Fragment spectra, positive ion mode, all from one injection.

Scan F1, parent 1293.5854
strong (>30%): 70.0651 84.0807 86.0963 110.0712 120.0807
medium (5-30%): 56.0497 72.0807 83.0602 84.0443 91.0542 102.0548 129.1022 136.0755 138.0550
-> By mass alone: 138.0550 C7H8NO2+, 136.0755 C8H10NO+, 129.1022 C6H13N2O+, 120.0807 C8H10N+, 110.0712 C5H8N3+, 102.0548 C4H8NO2+, 91.0542 C7H7+, 86.0963 C5H12N+, 84.0807 C5H10N+, 84.0443 C4H6NO+, 83.0602 C4H7N2+, 72.0807 C4H10N+, 70.0651 C4H8N+, 56.0497 C3H6N+. Often a marker: 120.0807 (phenylalanine immonium), 110.0712 (histidine immonium), 86.0963 (leucine or isoleucine immonium); isomers are possible. Retention 320 s.

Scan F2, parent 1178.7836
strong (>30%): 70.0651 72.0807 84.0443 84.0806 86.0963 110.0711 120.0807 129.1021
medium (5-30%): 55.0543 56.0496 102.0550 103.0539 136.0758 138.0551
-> By mass alone: 138.0551 C7H8NO2+, 136.0758 C8H10NO+, 129.1021 C6H13N2O+, 120.0807 C8H10N+, 110.0711 C5H8N3+, 103.0539 C8H7+, 102.0550 C4H8NO2+, 86.0963 C5H12N+, 84.0806 C5H10N+, 84.0443 C4H6NO+, 72.0807 C4H10N+, 70.0651 C4H8N+, 56.0496 C3H6N+, 55.0543 C4H7+. Often a marker: 120.0807 (phenylalanine immonium), 110.0711 (histidine immonium), 86.0963 (leucine or isoleucine immonium); isomers are possible. Retention 319 s.

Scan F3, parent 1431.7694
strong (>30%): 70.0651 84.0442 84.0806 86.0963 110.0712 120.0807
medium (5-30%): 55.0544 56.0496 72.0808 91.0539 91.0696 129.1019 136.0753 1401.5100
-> By mass alone: 136.0753 C8H10NO+, 129.1019 C6H13N2O+, 120.0807 C8H10N+, 110.0712 C5H8N3+, 91.0539 C7H7+, 86.0963 C5H12N+, 84.0806 C5H10N+, 84.0442 C4H6NO+, 72.0808 C4H10N+, 70.0651 C4H8N+, 56.0496 C3H6N+, 55.0544 C4H7+. Often a marker: 136.0753 (tyrosine immonium), 120.0807 (phenylalanine immonium), 110.0712 (histidine immonium); isomers are possible. Retention 318 s.

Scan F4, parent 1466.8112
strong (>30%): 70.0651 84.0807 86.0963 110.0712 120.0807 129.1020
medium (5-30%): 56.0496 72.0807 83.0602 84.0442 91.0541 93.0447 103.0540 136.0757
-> By mass alone: 136.0757 C8H10NO+, 129.1020 C6H13N2O+, 120.0807 C8H10N+, 110.0712 C5H8N3+, 103.0540 C8H7+, 93.0447 C5H5N2+, 91.0541 C7H7+, 86.0963 C5H12N+, 84.0807 C5H10N+, 84.0442 C4H6NO+, 83.0602 C4H7N2+, 72.0807 C4H10N+, 70.0651 C4H8N+, 56.0496 C3H6N+. Often a marker: 136.0757 (tyrosine immonium), 120.0807 (phenylalanine immonium), 110.0712 (histidine immonium); isomers are possible. Retention 319 s.

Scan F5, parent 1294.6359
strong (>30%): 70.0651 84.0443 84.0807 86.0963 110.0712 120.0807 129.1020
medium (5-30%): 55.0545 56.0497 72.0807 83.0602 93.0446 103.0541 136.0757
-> By mass alone: 136.0757 C8H10NO+, 129.1020 C6H13N2O+, 120.0807 C8H10N+, 110.0712 C5H8N3+, 103.0541 C8H7+, 93.0446 C5H5N2+, 86.0963 C5H12N+, 84.0807 C5H10N+, 84.0443 C4H6NO+, 83.0602 C4H7N2+, 72.0807 C4H10N+, 70.0651 C4H8N+, 56.0497 C3H6N+, 55.0545 C4H7+. Often a marker: 136.0757 (tyrosine immonium), 120.0807 (phenylalanine immonium), 110.0712 (histidine immonium); isomers are possible. Retention 318 s.

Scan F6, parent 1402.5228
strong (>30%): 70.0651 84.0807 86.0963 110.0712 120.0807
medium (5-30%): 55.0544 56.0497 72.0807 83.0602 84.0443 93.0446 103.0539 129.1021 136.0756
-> By mass alone: 136.0756 C8H10NO+, 129.1021 C6H13N2O+, 120.0807 C8H10N+, 110.0712 C5H8N3+, 103.0539 C8H7+, 93.0446 C5H5N2+, 86.0963 C5H12N+, 84.0807 C5H10N+, 84.0443 C4H6NO+, 83.0602 C4H7N2+, 72.0807 C4H10N+, 70.0651 C4H8N+, 56.0497 C3H6N+, 55.0544 C4H7+. Often a marker: 136.0756 (tyrosine immonium), 120.0807 (phenylalanine immonium), 110.0712 (histidine immonium); isomers are possible. Retention 319 s.

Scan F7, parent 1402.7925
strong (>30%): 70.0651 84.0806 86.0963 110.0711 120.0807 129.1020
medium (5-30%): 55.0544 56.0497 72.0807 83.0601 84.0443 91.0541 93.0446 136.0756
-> By mass alone: 136.0756 C8H10NO+, 129.1020 C6H13N2O+, 120.0807 C8H10N+, 110.0711 C5H8N3+, 93.0446 C5H5N2+, 91.0541 C7H7+, 86.0963 C5H12N+, 84.0806 C5H10N+, 84.0443 C4H6NO+, 83.0601 C4H7N2+, 72.0807 C4H10N+, 70.0651 C4H8N+, 56.0497 C3H6N+, 55.0544 C4H7+. Often a marker: 136.0756 (tyrosine immonium), 120.0807 (phenylalanine immonium), 110.0711 (histidine immonium); isomers are possible. Retention 318 s.

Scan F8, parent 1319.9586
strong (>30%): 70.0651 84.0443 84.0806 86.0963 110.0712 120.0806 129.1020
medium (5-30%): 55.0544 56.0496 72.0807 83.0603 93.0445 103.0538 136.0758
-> By mass alone: 136.0758 C8H10NO+, 129.1020 C6H13N2O+, 120.0806 C8H10N+, 110.0712 C5H8N3+, 103.0538 C8H7+, 93.0445 C5H5N2+, 86.0963 C5H12N+, 84.0806 C5H10N+, 84.0443 C4H6NO+, 83.0603 C4H7N2+, 72.0807 C4H10N+, 70.0651 C4H8N+, 56.0496 C3H6N+, 55.0544 C4H7+. Often a marker: 136.0758 (tyrosine immonium), 120.0806 (phenylalanine immonium), 110.0712 (histidine immonium); isomers are possible. Retention 319 s.

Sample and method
Organism: Mus musculus
Acquired on: Q Exactive
Genotype: Baat knockout
Extract: 70% methanol
Material: blood serum
Title: BAAT knockout mouse metabolome
